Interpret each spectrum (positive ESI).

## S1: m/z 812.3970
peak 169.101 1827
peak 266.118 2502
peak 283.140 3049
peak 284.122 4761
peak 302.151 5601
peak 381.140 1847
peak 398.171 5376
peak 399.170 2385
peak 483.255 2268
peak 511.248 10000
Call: Likely formula C38H53N9O11 ([M+H]+, ion C38H54N9O11+). RT 3.5 min.
Annotated peaks: m/z 169.101 C13H13+

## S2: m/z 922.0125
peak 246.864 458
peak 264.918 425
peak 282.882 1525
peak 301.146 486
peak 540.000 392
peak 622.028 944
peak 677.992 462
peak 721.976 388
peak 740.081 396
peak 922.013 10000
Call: Unknown. RT 12.7 min.

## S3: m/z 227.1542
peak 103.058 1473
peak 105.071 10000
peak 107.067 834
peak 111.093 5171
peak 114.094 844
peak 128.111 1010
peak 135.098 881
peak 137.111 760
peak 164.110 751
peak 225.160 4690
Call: Likely formula C15H18N2 ([M+H]+, ion C15H19N2+). RT 2.8 min.
Annotated peaks: m/z 105.071 C8H9+; m/z 111.093 C6H11N2+

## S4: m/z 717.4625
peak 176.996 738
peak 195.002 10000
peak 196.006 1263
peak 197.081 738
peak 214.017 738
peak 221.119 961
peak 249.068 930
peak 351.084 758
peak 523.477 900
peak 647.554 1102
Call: Best ion formula, uncertain: C36H71NaO10P+. RT 11.1 min.
Annotated peaks: m/z 195.002 C3H9NaO6P+; m/z 221.119 C13H17O3+; m/z 523.477 C33H63O4+

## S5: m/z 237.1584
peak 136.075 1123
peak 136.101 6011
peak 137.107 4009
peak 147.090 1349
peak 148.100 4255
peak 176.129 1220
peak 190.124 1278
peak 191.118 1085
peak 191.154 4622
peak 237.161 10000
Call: Best ion formula, uncertain: C13H21N2O2+. This scan alone may not settle the call. RT 2.9 min.

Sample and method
Species: Bacillus subtilis
Instrument: maXis
Genotype: morphotype T
Strain: EA-CB0015
Project: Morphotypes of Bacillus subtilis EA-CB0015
